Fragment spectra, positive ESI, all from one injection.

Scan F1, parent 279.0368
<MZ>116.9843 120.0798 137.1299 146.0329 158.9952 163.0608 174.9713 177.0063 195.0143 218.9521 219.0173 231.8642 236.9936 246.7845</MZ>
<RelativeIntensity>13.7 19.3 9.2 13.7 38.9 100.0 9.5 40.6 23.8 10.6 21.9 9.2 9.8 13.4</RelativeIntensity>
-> Losses from the precursor: C6H10O5 to 116.9843. Formula: undetermined. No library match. It comes off at 1.0 min.

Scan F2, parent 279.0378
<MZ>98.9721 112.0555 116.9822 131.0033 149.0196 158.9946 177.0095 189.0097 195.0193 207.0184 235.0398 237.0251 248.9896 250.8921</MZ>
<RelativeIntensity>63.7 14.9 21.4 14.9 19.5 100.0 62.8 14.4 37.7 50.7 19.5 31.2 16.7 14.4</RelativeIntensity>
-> Losses from the precursor: C2H2O to 237.0251. Formula: undetermined. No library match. It comes off at 1.6 min.

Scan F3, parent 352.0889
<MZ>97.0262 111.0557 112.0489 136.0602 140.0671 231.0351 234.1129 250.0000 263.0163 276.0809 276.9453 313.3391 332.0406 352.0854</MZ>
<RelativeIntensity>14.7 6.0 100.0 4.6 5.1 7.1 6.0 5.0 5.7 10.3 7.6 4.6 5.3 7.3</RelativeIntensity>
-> Low-mass fragments fit 112.0489 C4H6N3O+. Ranked ion formulas (unconfirmed): C11H19N3O8P+ 0.10. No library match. It comes off at 1.8 min.

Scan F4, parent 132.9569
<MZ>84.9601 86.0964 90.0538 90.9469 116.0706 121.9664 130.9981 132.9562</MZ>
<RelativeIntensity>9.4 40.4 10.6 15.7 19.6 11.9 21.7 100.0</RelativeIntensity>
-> Losses from the precursor: C2H2O to 90.9469. Formula: undetermined. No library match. It comes off at 2.2 min.

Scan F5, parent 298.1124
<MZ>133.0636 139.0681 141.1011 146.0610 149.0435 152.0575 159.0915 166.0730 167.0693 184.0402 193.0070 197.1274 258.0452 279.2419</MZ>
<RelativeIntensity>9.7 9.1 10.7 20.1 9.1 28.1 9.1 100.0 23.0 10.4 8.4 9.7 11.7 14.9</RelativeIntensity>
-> Best ion formula, uncertain: C11H16N5O5+. A better scan would help confirm this. It comes off at 2.3 min.
Peaks: 166.0730 C8H10N2O2+• | 152.0575 C7H8N2O2+• | 149.0435 C5H9O5+ | 141.1011 C7H13N2O+

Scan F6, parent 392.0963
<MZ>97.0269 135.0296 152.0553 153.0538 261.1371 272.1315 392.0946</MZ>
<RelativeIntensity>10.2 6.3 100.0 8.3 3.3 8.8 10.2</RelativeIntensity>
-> Ion C12H19N5O8P+, likely [M+H]+ of C12H18N5O8P; structure open. Class: Purine nucleotides. A better scan would help confirm this. It comes off at 3.0 min.
Possible structures for C12H18N5O8P [M+H]+ (probability): CCOP(=O)(O)OC1C(CO)OC(n2cnc3c(=O)[nH]c(N)nc32)C1O 0.30 | CCOP(=O)(O)OCC1OC(n2cnc3c(=O)[nH]c(N)nc32)C(O)C1O (in silico) 0.05 | not listed 0.65
Peaks: 392.0946 C12H19N5O8P+ precursor | 272.1315 C10H18N5O4+ | 153.0538 C8H9O3+ | 152.0553 C5H6N5O+ | 135.0296 C5H3N4O+ | 97.0269 C5H5O2+

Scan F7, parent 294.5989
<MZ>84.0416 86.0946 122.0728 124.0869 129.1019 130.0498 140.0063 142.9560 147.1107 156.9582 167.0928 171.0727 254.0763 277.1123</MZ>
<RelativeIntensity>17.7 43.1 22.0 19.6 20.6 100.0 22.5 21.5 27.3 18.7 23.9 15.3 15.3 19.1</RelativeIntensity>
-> Formula: undetermined. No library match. It comes off at 3.0 min.

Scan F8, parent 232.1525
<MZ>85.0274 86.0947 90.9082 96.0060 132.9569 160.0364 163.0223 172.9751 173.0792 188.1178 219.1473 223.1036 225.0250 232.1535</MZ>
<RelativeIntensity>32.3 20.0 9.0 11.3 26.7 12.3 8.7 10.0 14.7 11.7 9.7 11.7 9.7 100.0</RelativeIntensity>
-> Best ion formula, uncertain: C11H22NO4+. A better scan would help confirm this. It comes off at 3.0 min.

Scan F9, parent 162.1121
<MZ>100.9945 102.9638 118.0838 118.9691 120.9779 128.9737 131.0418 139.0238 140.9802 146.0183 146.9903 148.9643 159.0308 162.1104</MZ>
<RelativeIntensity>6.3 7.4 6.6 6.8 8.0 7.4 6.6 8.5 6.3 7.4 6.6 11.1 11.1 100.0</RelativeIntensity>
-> Best ion formula, uncertain: C7H16NO3+. It comes off at 3.1 min.

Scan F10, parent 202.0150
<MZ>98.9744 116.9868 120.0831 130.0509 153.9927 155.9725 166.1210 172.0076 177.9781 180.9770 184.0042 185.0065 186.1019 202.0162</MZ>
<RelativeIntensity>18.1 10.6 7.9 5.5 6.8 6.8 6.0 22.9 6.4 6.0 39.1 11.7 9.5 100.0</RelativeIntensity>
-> Best ion formula, uncertain: C7H8NO4S+. A better scan would help confirm this. It comes off at 3.2 min.

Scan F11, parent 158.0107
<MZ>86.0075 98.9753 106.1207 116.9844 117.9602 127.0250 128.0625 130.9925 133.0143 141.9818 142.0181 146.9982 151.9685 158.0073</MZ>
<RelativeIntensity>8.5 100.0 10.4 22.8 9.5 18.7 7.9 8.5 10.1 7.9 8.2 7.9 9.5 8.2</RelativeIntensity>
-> The ion is C2H8NO5S+. Another ion of the same compound would help confirm this. It comes off at 3.5 min.

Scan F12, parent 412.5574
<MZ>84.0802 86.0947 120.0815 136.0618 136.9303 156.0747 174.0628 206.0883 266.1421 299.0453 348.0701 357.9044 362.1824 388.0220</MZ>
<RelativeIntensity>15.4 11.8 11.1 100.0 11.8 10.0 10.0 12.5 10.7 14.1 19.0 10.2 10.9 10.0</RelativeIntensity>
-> Low-mass fragments fit 156.0747 C6H10N3O2+, 86.0947 C5H12N+, 84.0802 C5H10N+. Formula: undetermined. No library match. It comes off at 3.7 min.

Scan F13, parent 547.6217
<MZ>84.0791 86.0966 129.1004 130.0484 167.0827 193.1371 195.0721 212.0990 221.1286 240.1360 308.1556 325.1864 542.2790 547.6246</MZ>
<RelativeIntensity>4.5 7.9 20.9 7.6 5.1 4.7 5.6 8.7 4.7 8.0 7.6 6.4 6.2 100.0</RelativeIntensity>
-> Low-mass fragments fit 130.0484 C5H8NO3+, 86.0966 C5H12N+, 84.0791 C5H10N+. Formula: undetermined. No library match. It comes off at 3.7 min.

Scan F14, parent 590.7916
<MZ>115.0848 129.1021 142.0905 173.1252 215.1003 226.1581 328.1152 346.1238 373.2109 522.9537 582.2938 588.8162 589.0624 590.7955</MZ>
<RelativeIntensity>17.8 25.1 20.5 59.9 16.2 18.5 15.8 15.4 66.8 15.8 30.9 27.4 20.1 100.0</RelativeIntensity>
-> Low-mass fragments fit 129.1021 C6H13N2O+, 115.0848 C5H11N2O+. Formula: undetermined. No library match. It comes off at 3.8 min.

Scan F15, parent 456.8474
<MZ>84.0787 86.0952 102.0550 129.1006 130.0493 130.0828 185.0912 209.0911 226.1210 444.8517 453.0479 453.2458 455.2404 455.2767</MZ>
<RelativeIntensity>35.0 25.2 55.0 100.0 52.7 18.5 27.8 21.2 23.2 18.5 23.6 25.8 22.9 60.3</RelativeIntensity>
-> Low-mass fragments fit 130.0493 C5H8NO3+, 102.0550 C4H8NO2+, 86.0952 C5H12N+. Formula: undetermined. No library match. It comes off at 4.0 min.

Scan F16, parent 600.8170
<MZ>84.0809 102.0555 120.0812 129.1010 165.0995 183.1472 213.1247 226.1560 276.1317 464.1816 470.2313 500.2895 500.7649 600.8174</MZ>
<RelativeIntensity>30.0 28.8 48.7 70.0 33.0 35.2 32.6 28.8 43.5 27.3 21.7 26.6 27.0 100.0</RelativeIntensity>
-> Low-mass fragments fit 84.0809 C5H10N+. Formula: undetermined. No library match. It comes off at 4.1 min.

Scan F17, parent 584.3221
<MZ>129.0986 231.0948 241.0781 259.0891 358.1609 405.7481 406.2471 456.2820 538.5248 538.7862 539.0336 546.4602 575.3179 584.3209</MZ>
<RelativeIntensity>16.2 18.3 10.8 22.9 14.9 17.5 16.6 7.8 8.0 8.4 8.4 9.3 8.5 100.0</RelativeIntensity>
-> Formula: undetermined. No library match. It comes off at 4.2 min.

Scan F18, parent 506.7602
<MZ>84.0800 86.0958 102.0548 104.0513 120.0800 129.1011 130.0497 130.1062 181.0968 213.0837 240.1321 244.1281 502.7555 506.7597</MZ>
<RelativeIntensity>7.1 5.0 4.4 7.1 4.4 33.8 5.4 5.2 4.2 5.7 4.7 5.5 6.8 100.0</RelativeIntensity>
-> Low-mass fragments fit 130.0497 C5H8NO3+, 120.0800 C8H10N+, 102.0548 C4H8NO2+, 86.0958 C5H12N+, 84.0800 C5H10N+. Formula: undetermined. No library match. It comes off at 4.5 min.

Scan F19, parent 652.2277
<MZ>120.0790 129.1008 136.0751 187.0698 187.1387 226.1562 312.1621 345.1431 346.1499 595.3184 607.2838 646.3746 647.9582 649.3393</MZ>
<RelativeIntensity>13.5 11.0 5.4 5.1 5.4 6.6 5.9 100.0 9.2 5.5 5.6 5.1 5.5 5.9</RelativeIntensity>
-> Low-mass fragments fit 136.0751 C8H10NO+, 120.0790 C8H10N+. Formula: undetermined. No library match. It comes off at 4.5 min.

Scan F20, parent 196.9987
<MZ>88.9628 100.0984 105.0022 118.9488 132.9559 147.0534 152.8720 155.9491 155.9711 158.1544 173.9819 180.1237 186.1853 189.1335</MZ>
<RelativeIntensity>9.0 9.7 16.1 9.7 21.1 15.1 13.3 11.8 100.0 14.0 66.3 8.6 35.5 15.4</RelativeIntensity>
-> Reads as inorganic or metal-containing ion. A better scan would help confirm this. It comes off at 4.6 min.

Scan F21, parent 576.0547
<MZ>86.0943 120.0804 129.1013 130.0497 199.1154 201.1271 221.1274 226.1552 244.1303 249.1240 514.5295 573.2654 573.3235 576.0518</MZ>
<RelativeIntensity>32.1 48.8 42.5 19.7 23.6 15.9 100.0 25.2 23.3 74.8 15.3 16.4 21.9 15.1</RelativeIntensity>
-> Low-mass fragments fit 130.0497 C5H8NO3+, 120.0804 C8H10N+. Formula: undetermined. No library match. It comes off at 5.0 min.

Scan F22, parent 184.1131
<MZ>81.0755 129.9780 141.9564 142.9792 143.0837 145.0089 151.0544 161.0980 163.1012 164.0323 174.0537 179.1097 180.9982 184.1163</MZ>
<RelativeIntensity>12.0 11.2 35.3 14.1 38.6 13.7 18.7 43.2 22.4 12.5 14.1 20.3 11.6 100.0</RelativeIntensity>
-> Formula: undetermined. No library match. It comes off at 5.0 min.

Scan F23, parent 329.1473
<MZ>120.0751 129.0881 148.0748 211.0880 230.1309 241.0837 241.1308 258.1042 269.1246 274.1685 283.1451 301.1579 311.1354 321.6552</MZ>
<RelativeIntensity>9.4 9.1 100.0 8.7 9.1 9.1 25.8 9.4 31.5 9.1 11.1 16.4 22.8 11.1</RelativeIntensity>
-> Losses from the precursor: H2O to 311.1354, C2H4O2 to 269.1246. Ranked ion formulas (unconfirmed): C18H21N2O4+ 0.60. The first would be C18H20N2O4 as [M+H]+. Under C18H21N2O4+: peaks explained: 311.1354 C18H19N2O3+, 269.1246 C16H17N2O2+, 241.1308 C15H17N2O+, 241.0837 C15H13O3+, 148.0748 C9H10NO+. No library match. It comes off at 5.9 min.

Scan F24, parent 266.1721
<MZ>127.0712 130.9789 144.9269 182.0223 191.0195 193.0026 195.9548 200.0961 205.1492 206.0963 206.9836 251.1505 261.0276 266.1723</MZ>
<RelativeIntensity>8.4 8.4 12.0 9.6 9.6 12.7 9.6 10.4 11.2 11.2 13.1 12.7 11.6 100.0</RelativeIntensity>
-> The ion is C13H25NNaO3+. Another ion of the same compound would help confirm this. It comes off at 6.0 min.

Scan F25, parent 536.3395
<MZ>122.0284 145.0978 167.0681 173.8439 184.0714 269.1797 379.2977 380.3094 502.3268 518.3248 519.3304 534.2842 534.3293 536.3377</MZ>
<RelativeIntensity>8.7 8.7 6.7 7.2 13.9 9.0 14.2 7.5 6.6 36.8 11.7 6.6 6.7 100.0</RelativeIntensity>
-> Losses from the precursor: H2O to 518.3248. Formula: undetermined. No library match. It comes off at 6.6 min.

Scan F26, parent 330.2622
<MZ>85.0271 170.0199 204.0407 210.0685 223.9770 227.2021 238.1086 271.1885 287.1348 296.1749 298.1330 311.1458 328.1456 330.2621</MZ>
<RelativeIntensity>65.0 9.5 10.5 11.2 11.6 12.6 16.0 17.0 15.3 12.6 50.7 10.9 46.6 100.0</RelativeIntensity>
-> Best ion formula, uncertain: C18H36NO4+. It comes off at 6.8 min.

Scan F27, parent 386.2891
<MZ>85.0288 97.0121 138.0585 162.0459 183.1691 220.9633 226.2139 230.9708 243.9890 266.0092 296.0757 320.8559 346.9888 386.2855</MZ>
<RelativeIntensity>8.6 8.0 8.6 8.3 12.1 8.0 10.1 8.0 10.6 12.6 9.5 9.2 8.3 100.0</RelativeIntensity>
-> Best ion formula, uncertain: C21H40NO5+. A better scan would help confirm this. It comes off at 6.9 min.

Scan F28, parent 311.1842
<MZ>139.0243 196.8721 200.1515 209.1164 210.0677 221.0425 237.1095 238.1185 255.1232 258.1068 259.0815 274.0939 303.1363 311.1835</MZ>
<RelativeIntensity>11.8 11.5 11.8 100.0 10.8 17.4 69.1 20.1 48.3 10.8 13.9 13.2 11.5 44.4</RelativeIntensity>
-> Best ion formula, uncertain: C17H27O5+. It comes off at 7.0 min.
Peaks: 311.1835 C17H27O5+ precursor | 238.1185 C13H18O4+• | 237.1095 C13H17O4+ (loss of C4H10O) | 209.1164 C12H17O3+

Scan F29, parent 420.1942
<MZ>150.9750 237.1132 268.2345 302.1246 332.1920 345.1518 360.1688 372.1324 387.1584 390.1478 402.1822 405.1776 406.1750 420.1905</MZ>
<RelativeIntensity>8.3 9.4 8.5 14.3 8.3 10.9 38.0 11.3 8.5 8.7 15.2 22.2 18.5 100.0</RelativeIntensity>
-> Losses from the precursor: H2O to 402.1822. Formula: undetermined. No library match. It comes off at 7.3 min.

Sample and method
Organism: Mus musculus
Instrument: maXis
Title: CalTech murine model autism study
Repository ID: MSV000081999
